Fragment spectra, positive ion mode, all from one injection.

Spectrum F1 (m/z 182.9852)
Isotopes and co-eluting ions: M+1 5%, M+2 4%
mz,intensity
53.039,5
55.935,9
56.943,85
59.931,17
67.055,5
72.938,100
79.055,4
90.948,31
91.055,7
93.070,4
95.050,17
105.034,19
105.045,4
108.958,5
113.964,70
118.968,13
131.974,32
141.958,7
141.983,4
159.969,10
Reads as inorganic or metal-containing ion. (p = 0.80). Observed at 3.7 min. Energy setting: 60.

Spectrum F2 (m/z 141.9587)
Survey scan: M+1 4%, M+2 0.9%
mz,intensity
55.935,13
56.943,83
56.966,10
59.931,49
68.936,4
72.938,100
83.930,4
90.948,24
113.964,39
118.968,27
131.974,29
Reads as inorganic or metal-containing ion. (p = 0.80). Observed at 3.4 min. Energy setting: 60.

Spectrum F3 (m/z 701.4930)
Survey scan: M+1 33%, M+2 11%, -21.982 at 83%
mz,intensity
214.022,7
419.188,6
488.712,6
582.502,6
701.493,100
Best ion formula, uncertain: C36H66N6NaO6+. Another ion of the same compound would help confirm this. Observed at 3.8 min. Energy setting: 60.

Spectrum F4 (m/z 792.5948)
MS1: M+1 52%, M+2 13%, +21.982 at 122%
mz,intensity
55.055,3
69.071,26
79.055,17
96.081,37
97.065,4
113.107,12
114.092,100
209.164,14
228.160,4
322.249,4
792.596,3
Best ion formula, uncertain: C42H78N7O7+. (p = 0.54). Observed at 3.8 min. Energy setting: 60.
Peaks: 69.071 C5H9+ | 79.055 C6H7+ | 96.081 C6H10N+ | 113.107 C6H13N2+ | 114.092 C6H12NO+ | 209.164 C10H19N5+• | 792.596 C42H78N7O7+ (precursor)
Candidates for C42H77N7O7 [M+H]+, with the chance of each: O=C1CCCCCNC(=O)CCCCCNC(=O)CCCCCNC(=O)CCCCCNC(=O)CCCCCNC(=O)CCCCCNC(=O)CCCCCN1 (0.38) | not listed (0.62)

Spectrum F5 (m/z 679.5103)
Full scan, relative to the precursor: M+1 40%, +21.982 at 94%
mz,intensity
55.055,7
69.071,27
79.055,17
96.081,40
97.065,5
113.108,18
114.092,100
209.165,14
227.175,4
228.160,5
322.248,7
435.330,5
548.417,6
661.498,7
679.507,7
Likely O=C1CCCCCNC(=O)CCCCCNC(=O)CCCCCNC(=O)CCCCCNC(=O)CCCCCNC(=O)CCCCCN1 (C36H66N6O6, [M+H]+). (p = 0.73). Observed at 3.8 min. Energy setting: 60.
Peaks: 55.055 C4H7+ | 69.071 C5H9+ | 79.055 C6H7+ | 96.081 C6H10N+ | 97.065 C6H9O+ | 113.108 C6H13N2+ | 114.092 C6H12NO+ | 209.165 C12H21N2O+ | 228.160 C12H22NO3+ | 435.330 C19H43N6O5+ | 679.507 C36H67N6O6+ (precursor)
Candidates for C36H66N6O6 [M+H]+, with the chance of each: O=C1CCCCCNC(=O)CCCCCNC(=O)CCCCCNC(=O)CCCCCNC(=O)CCCCCNC(=O)CCCCCN1 (0.73) | not listed (0.27)

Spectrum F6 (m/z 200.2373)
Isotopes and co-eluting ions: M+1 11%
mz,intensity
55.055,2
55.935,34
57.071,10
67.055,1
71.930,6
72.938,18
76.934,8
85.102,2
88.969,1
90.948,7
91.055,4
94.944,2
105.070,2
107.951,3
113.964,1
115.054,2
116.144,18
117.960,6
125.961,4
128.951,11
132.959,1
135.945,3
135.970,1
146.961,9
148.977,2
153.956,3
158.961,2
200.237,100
Best ion formula, uncertain: C13H30N+. Observed at 3.9 min. Energy setting: 60.

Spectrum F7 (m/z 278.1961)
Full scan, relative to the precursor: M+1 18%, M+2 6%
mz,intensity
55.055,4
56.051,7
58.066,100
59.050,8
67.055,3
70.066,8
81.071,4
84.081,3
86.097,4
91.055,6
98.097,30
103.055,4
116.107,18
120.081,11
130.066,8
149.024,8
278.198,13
Best ion formula, uncertain: C13H28NO5+. (p = 0.67). Observed at 3.5 min. Energy setting: 60.
Peaks: 56.051 C3H6N+ | 58.066 C3H8N+ | 59.050 C3H7O+ | 70.066 C4H8N+ | 91.055 C7H7+ | 98.097 C6H12N+ | 116.107 C6H14NO+ | 120.081 C8H10N+ | 130.066 C9H8N+ | 278.198 C13H28NO5+ (precursor)

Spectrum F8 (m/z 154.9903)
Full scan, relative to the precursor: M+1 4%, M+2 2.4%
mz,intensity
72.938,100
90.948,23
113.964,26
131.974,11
Reads as inorganic or metal-containing ion. (p = 0.80). Observed at 3.6 min. Energy setting: 60.

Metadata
Organism or sample type: Rattus norvegicus
MS platform: Thermo Q Exactive Orbitrap
Material: feces
Time: 2 weeks
Dose: 100 mg/kg body weight
Health: CCl4-induced liver fibrosis
This injection: sample source: Sily
Dataset: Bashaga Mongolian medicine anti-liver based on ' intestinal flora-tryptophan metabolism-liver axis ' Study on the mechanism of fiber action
